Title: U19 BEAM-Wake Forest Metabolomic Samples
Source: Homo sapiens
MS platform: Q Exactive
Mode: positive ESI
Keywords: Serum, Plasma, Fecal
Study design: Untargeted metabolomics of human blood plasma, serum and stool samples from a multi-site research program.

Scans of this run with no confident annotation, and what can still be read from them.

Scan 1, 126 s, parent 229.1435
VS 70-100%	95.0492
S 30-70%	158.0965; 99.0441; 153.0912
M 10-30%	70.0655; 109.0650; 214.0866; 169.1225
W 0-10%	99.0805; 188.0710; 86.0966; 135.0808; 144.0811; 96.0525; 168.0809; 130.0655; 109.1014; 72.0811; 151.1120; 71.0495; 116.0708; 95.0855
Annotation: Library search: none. Formula: undetermined. Mass differences fit C2H4O2 to 169.1225. Small ions: 169.1225 C10H17O2+, 158.0965 C11H12N+, 153.0912 C9H13O2+, 151.1120 C10H15O+, 144.0811 C10H10N+, 130.0655 C9H8N+, 109.1014 C8H13+, 109.0650 C7H9O+, 99.0805 C6H11O+, 99.0441 C5H7O2+, 95.0492 C6H7O+, 86.0966 C5H12N+, 72.0811 C4H10N+, 70.0655 C4H8N+. Commonly read as 70.0655 (proline immonium), though other structures fit.

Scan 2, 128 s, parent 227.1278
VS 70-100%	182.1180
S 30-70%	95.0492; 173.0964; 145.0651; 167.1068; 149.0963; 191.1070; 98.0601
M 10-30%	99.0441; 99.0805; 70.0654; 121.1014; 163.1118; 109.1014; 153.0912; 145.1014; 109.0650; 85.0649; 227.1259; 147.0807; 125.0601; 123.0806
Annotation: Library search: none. Formula: undetermined. Mass differences fit 2 H2O to 191.1070, 3 H2O to 173.0964, C2H4O2 to 167.1068, CH2O2 + H2O to 163.1118. Small ions: 163.1118 C11H15O+, 153.0912 C9H13O2+, 149.0963 C10H13O+, 125.0601 C7H9O2+, 123.0806 C8H11O+, 121.1014 C9H13+, 109.1014 C8H13+, 109.0650 C7H9O+, 99.0805 C6H11O+, 99.0441 C5H7O2+, 95.0492 C6H7O+, 85.0649 C5H9O+, 70.0654 C4H8N+. Commonly read as 70.0654 (proline immonium), though other structures fit.

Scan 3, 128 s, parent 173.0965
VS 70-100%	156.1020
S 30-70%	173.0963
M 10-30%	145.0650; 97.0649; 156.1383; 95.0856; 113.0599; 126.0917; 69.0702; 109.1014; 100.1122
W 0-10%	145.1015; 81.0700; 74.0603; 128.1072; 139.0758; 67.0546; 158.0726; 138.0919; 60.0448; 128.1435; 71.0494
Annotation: Best ion formula, uncertain: C12H13O+. Possibly formed in the source. Some main peaks are unassigned, so the spectrum may be mixed.

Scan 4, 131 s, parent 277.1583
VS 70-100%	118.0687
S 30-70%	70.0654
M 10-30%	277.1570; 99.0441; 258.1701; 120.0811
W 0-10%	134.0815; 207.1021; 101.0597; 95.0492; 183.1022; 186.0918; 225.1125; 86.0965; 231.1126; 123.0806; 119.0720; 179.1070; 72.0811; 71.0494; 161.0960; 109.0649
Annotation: C12H25N2O3S+; most likely C12H24N2O3S as [M+H]+. No structure assigned. Class: Carboxylic acids and derivatives. A better scan would help confirm this. (p = 0.93).
Annotated peaks: m/z 70.0654 C4H8N+ | m/z 71.0494 C4H7O+ | m/z 72.0811 C4H10N+ | m/z 86.0965 C5H12N+ | m/z 95.0492 C6H7O+ | m/z 99.0441 C5H7O2+ | m/z 101.0597 C5H9O2+ | m/z 109.0649 C7H9O+ | m/z 118.0687 C5H12NS+ | m/z 120.0811 C8H10N+ | m/z 123.0806 C8H11O+ | m/z 134.0815 C5H12NO3+ | m/z 161.0960 C11H13O+ | m/z 179.1070 C11H15O2+ | m/z 183.1022 C10H15O3+ | m/z 277.1570 C12H25N2O3S+ precursor

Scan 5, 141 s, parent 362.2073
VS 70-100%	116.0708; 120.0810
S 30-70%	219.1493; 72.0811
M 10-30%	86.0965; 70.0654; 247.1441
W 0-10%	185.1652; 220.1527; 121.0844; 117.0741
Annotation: Tentatively Val-Phe-Pro, CC(C)C(N)C(=O)NC(Cc1ccccc1)C(=O)N1CCCC1C(=O)O or a related isomer (C19H27N3O4, [M+H]+). Class: Carboxylic acids and derivatives. (p = 0.51).
Annotated peaks: m/z 70.0654 C4H8N+ | m/z 72.0811 C4H10N+ | m/z 86.0965 C5H12N+ | m/z 116.0708 C5H10NO2+ | m/z 120.0810 C8H10N+ | m/z 185.1652 C10H21N2O+ | m/z 219.1493 C13H19N2O+ | m/z 247.1441 C14H19N2O2+
Candidates for C19H27N3O4 [M+H]+, with the chance of each: Val-Phe-Pro, CC(C)C(N)C(=O)NC(Cc1ccccc1)C(=O)N1CCCC1C(=O)O 0.43 | none of these 0.57

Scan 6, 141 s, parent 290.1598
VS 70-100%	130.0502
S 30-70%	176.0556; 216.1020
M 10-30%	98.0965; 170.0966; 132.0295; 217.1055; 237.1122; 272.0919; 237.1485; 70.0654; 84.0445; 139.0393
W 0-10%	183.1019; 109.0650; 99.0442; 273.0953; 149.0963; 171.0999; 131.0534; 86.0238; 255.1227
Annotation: C13H24NO6+; most likely C13H23NO6 as [M+H]+. No structure assigned. (p = 0.72).
Annotated peaks: m/z 70.0654 C4H8N+ | m/z 84.0445 C4H6NO+ | m/z 86.0238 C3H4NO2+ | m/z 98.0965 C6H12N+ | m/z 99.0442 C5H7O2+ | m/z 109.0650 C7H9O+ | m/z 130.0502 C5H8NO3+ | m/z 132.0295 C4H6NO4+ | m/z 139.0393 C7H7O3+ | m/z 149.0963 C10H13O+ | m/z 170.0966 C12H12N+ | m/z 176.0556 C6H10NO5+ | m/z 183.1019 C10H15O3+ | m/z 237.1122 C13H17O4+ | m/z 255.1227 C13H19O5+
Candidates for C13H23NO6 [M+H]+, with the chance of each: O=C(O)CCC(NC(=O)CCCCCCCO)C(=O)O (in silico) 0.05 | 2-(3-hydroxyoctanoylamino)pentanedioic acid, CCCCCC(O)CC(=O)NC(CCC(=O)O)C(=O)O (in silico) 0.05 | none of these 0.90

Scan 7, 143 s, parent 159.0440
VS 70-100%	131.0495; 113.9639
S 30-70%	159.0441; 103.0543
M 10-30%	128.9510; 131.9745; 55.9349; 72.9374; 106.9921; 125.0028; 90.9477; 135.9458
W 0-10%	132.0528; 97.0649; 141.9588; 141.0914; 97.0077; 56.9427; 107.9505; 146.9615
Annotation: Best ion formula, uncertain: C10H7O2+. This ion alone may not settle the call.

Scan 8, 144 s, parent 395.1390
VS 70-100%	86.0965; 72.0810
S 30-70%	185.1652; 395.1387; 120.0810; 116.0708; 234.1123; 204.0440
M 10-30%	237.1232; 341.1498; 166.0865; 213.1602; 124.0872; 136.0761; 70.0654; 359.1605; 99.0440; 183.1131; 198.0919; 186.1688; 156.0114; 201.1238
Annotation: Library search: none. Formula candidates: C17H23N4O5S+ (score 0.11, explains 88%). Small ions: 166.0865 C9H12NO2+, 136.0761 C8H10NO+, 124.0872 C6H10N3+, 120.0810 C8H10N+, 116.0708 C5H10NO2+, 99.0440 C5H7O2+, 86.0965 C5H12N+, 72.0810 C4H10N+, 70.0654 C4H8N+. Commonly read as 136.0761 (tyrosine immonium), 120.0810 (phenylalanine immonium), 86.0965 (leucine or isoleucine immonium), though other structures fit.

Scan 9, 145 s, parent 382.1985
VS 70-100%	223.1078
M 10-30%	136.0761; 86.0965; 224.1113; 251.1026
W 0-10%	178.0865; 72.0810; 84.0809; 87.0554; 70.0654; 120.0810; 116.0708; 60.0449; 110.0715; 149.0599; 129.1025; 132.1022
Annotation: Tentatively Ser-Tyr-Ile, CCC(C)C(NC(=O)C(Cc1ccc(O)cc1)NC(=O)C(N)CO)C(=O)O or a related isomer (C18H27N3O6, [M+H]+). Class: Polypeptides. (p = 0.51).
Annotated peaks: m/z 60.0449 C2H6NO+ | m/z 70.0654 C4H8N+ | m/z 72.0810 C4H10N+ | m/z 84.0809 C5H10N+ | m/z 86.0965 C5H12N+ | m/z 87.0554 C3H7N2O+ | m/z 110.0715 C5H8N3+ | m/z 116.0708 C5H10NO2+ | m/z 120.0810 C8H10N+ | m/z 129.1025 C6H13N2O+ | m/z 132.1022 C6H14NO2+ | m/z 136.0761 C8H10NO+ | m/z 149.0599 C9H9O2+ | m/z 178.0865 C10H12NO2+ | m/z 223.1078 C11H15N2O3+ | m/z 251.1026 C12H15N2O4+
Candidates for C18H27N3O6 [M+H]+, with the chance of each: Ser-Tyr-Ile, CCC(C)C(NC(=O)C(Cc1ccc(O)cc1)NC(=O)C(N)CO)C(=O)O 0.17 | Ser-Tyr-Leu, CC(C)CC(NC(=O)C(Cc1ccc(O)cc1)NC(=O)C(N)CO)C(=O)O 0.13 | none of these 0.70

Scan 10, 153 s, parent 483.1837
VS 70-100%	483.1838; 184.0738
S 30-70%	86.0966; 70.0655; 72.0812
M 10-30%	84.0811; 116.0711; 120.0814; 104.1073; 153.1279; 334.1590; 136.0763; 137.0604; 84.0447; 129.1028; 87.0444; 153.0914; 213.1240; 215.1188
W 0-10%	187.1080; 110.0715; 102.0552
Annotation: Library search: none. Formula candidates: C19H27N6O9+ (score 0.12, explains 100%). Small ions: 153.1279 C10H17O+, 153.0914 C9H13O2+, 137.0604 C8H9O2+, 136.0763 C8H10NO+, 129.1028 C6H13N2O+, 120.0814 C8H10N+, 116.0711 C5H10NO2+, 110.0715 C5H8N3+, 104.1073 C5H14NO+, 102.0552 C4H8NO2+, 87.0444 C4H7O2+, 86.0966 C5H12N+, 84.0811 C5H10N+, 84.0447 C4H6NO+, 72.0812 C4H10N+, 70.0655 C4H8N+. Commonly read as 136.0763 (tyrosine immonium), 120.0814 (phenylalanine immonium), 104.1073 (choline), though other structures fit.

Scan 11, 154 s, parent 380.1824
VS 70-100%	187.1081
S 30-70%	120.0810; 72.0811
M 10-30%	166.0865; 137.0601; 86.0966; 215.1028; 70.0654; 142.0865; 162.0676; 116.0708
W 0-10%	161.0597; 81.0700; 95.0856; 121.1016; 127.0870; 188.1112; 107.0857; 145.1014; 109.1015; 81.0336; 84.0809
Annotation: Tentatively Asp-Val-Phe, CC(C)C(NC(=O)C(N)CC(=O)O)C(=O)NC(Cc1ccccc1)C(=O)O or a related isomer (C18H25N3O6, [M+H]+). Class: Polypeptides. (p = 0.61).
Annotated peaks: m/z 70.0654 C4H8N+ | m/z 72.0811 C4H10N+ | m/z 81.0336 C5H5O+ | m/z 81.0700 C6H9+ | m/z 84.0809 C5H10N+ | m/z 86.0966 C5H12N+ | m/z 95.0856 C7H11+ | m/z 107.0857 C8H11+ | m/z 109.1015 C8H13+ | m/z 116.0708 C5H10NO2+ | m/z 120.0810 C8H10N+ | m/z 121.1016 C9H13+ | m/z 127.0870 C6H11N2O+ | m/z 137.0601 C8H9O2+ | m/z 142.0865 C7H12NO2+ | m/z 145.1014 C11H13+ | m/z 161.0597 C10H9O2+ | m/z 162.0676 C10H10O2+• | m/z 166.0865 C9H12NO2+ | m/z 187.1081 C8H15N2O3+ | m/z 215.1028 C9H15N2O4+
Candidates for C18H25N3O6 [M+H]+, with the chance of each: Asp-Val-Phe, CC(C)C(NC(=O)C(N)CC(=O)O)C(=O)NC(Cc1ccccc1)C(=O)O 0.61 | none of these 0.39

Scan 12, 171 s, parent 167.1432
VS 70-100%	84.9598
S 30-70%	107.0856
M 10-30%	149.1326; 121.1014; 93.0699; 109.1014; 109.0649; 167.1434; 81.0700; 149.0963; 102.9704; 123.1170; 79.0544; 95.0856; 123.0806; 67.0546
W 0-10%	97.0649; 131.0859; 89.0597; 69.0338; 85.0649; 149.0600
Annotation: C11H19O+; most likely C11H18O as [M+H]+. No structure assigned. (p = 0.73).
Annotated peaks: m/z 67.0546 C5H7+ | m/z 69.0338 C4H5O+ | m/z 79.0544 C6H7+ | m/z 81.0700 C6H9+ | m/z 85.0649 C5H9O+ | m/z 93.0699 C7H9+ | m/z 95.0856 C7H11+ | m/z 97.0649 C6H9O+ | m/z 107.0856 C8H11+ | m/z 109.0649 C7H9O+ | m/z 109.1014 C8H13+ | m/z 121.1014 C9H13+ | m/z 123.0806 C8H11O+ | m/z 123.1170 C9H15+ | m/z 149.1326 C11H17+ | m/z 167.1434 C11H19O+ precursor

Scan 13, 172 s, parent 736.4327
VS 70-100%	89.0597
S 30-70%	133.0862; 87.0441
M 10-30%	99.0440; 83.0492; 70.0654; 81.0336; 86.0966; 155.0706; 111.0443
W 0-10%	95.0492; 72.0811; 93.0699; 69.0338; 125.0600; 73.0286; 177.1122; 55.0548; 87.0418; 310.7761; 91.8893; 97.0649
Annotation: C32H66NO17+; most likely C32H62O17 as [M+NH4]+. No structure assigned. A better scan would help confirm this. (p = 0.82).
Annotated peaks: m/z 55.0548 C4H7+ | m/z 69.0338 C4H5O+ | m/z 73.0286 C3H5O2+ | m/z 81.0336 C5H5O+ | m/z 83.0492 C5H7O+ | m/z 87.0441 C4H7O2+ | m/z 89.0597 C4H9O2+ | m/z 93.0699 C7H9+ | m/z 95.0492 C6H7O+ | m/z 97.0649 C6H9O+ | m/z 99.0440 C5H7O2+ | m/z 111.0443 C6H7O2+ | m/z 125.0600 C7H9O2+ | m/z 133.0862 C6H13O3+ | m/z 155.0706 C8H11O3+ | m/z 177.1122 C8H17O4+

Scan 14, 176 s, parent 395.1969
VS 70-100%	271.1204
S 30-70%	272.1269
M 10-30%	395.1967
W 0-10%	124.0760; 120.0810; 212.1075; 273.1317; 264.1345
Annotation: Best ion formula, uncertain: C23H27N2O4+. (p = 0.81).
Annotated peaks: m/z 120.0810 C8H10N+ | m/z 124.0760 C7H10NO+ | m/z 212.1075 C14H14NO+ | m/z 271.1204 C16H17NO3+• | m/z 395.1967 C23H27N2O4+ precursor

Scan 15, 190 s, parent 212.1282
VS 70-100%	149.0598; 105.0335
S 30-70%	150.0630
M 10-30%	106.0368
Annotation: Likely 2-ethoxyethyl benzoate, CCOCCOC(=O)c1ccccc1 (C11H14O3, [M+NH4]+). (p = 0.74).
Annotated peaks: m/z 105.0335 C7H5O+ benzoyl | m/z 149.0598 C9H9O2+
Candidates for C11H14O3 [M+NH4]+, with the chance of each: 2-ethoxyethyl benzoate, CCOCCOC(=O)c1ccccc1 0.74 | 2-ethoxy-2-phenyl-1,3-dioxolane, CCOC1(c2ccccc2)OCCO1 0.06 | none of these 0.20

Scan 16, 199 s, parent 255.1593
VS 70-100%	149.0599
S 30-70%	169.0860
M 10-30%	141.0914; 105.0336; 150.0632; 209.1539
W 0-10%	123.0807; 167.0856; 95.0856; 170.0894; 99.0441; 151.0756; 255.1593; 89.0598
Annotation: C14H23O4+; most likely C14H22O4 as [M+H]+. No structure assigned. Some main peaks are unassigned, so the spectrum may be mixed.

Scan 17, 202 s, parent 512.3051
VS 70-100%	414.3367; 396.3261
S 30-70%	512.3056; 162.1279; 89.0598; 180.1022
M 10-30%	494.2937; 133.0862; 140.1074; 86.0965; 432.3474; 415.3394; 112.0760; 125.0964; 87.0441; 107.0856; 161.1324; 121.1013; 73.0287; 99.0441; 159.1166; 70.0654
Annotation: Best ion formula, uncertain: C27H46NO6S+. (p = 0.69).
Annotated peaks: m/z 70.0654 C4H8N+ | m/z 73.0287 C3H5O2+ | m/z 86.0965 C5H12N+ | m/z 87.0441 C4H7O2+ | m/z 99.0441 C5H7O2+ | m/z 107.0856 C8H11+ | m/z 112.0760 C6H10NO+ | m/z 121.1013 C9H13+ | m/z 125.0964 C8H13O+ | m/z 140.1074 C8H14NO+ | m/z 159.1166 C12H15+ | m/z 161.1324 C12H17+ | m/z 162.1279 C11H16N+ | m/z 180.1022 C10H14NO2+ | m/z 414.3367 C27H44NO2+ | m/z 432.3474 C27H46NO3+ | m/z 494.2937 C27H44NO5S+ | m/z 512.3056 C27H46NO6S+ precursor

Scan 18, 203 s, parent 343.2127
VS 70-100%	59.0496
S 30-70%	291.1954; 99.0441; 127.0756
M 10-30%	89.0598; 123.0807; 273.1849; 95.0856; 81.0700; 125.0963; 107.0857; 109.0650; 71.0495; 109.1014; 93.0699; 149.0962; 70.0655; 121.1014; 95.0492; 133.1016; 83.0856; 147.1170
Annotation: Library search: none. Formula: undetermined. Small ions: 149.0962 C10H13O+, 147.1170 C11H15+, 133.1016 C10H13+, 127.0756 C7H11O2+, 125.0963 C8H13O+, 123.0807 C8H11O+, 121.1014 C9H13+, 109.1014 C8H13+, 109.0650 C7H9O+, 107.0857 C8H11+, 99.0441 C5H7O2+, 95.0856 C7H11+, 95.0492 C6H7O+, 93.0699 C7H9+, 89.0598 C4H9O2+, 83.0856 C6H11+, 81.0700 C6H9+, 71.0495 C4H7O+, 70.0655 C4H8N+, 59.0496 C3H7O+. Commonly read as 89.0598 (polyethylene glycol unit), 70.0655 (proline immonium), though other structures fit.

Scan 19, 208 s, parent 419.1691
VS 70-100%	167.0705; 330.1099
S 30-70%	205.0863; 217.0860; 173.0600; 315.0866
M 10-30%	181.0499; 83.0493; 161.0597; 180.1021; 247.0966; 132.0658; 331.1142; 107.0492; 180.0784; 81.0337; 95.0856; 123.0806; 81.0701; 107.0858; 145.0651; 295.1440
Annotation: Tentatively syringaresinol, COc1cc(C2OCC3C(c4cc(OC)c(O)c(OC)c4)OCC23)cc(OC)c1O (C22H26O8, [M+H]+). (p = 0.64).
Annotated peaks: m/z 81.0337 C5H5O+ | m/z 81.0701 C6H9+ | m/z 83.0493 C5H7O+ | m/z 95.0856 C7H11+ | m/z 107.0492 C7H7O+ | m/z 107.0858 C8H11+ | m/z 123.0806 C8H11O+ | m/z 145.0651 C10H9O+ | m/z 161.0597 C10H9O2+ | m/z 167.0705 C9H11O3+ | m/z 173.0600 C11H9O2+ | m/z 180.0784 C10H12O3+• | m/z 181.0499 C9H9O4+ | m/z 205.0863 C12H13O3+ | m/z 217.0860 C13H13O3+ | m/z 247.0966 C14H15O4+ | m/z 315.0866 C17H15O6+ | m/z 330.1099 C18H18O6+•
Candidates for C22H26O8 [M+H]+, with the chance of each: syringaresinol, COc1cc(C2OCC3C(c4cc(OC)c(O)c(OC)c4)OCC23)cc(OC)c1O 0.64 | none of these 0.36

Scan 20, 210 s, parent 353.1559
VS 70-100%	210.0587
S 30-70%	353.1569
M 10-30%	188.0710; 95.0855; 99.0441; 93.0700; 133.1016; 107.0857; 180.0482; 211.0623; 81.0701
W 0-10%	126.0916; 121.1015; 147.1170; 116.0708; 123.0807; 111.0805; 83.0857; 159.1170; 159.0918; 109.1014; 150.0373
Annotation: Best ion formula, uncertain: C16H26NaO7+. This ion alone may not settle the call.

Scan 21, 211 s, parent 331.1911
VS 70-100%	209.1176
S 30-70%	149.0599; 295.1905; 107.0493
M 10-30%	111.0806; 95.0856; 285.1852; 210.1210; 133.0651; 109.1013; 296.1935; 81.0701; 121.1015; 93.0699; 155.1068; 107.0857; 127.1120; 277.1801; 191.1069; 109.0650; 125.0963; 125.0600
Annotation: Best ion formula, uncertain: C20H27O4+. (p = 0.79).
Annotated peaks: m/z 81.0701 C6H9+ | m/z 93.0699 C7H9+ | m/z 95.0856 C7H11+ | m/z 107.0493 C7H7O+ | m/z 107.0857 C8H11+ | m/z 109.0650 C7H9O+ | m/z 109.1013 C8H13+ | m/z 111.0806 C7H11O+ | m/z 121.1015 C9H13+ | m/z 125.0600 C7H9O2+ | m/z 125.0963 C8H13O+ | m/z 127.1120 C8H15O+ | m/z 133.0651 C9H9O+ | m/z 149.0599 C9H9O2+ | m/z 155.1068 C9H15O2+ | m/z 191.1069 C12H15O2+ | m/z 209.1176 C12H17O3+ | m/z 277.1801 C17H25O3+ | m/z 285.1852 C19H25O2+

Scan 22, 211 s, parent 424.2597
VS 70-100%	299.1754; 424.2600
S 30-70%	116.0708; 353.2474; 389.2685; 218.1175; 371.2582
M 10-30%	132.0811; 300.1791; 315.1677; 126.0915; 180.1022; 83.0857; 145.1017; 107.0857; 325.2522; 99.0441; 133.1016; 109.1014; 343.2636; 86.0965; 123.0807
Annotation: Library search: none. Formula candidates: C25H34N3O3+ (score 0.57, explains 80%). Top candidate: [M+H]+ of C25H33N3O3. If C25H34N3O3+: fragment formulas: 353.2474 C24H33O2+, 325.2522 C23H33O+, 299.1754 C18H23N2O2+, 218.1175 C13H16NO2+, 180.1022 C10H14NO2+, 145.1017 C11H13+, 133.1016 C10H13+, 132.0811 C9H10N+, 126.0915 C7H12NO+, 123.0807 C8H11O+, 116.0708 C5H10NO2+, 109.1014 C8H13+, 107.0857 C8H11+, 99.0441 C5H7O2+, 86.0965 C5H12N+, 83.0857 C6H11+.
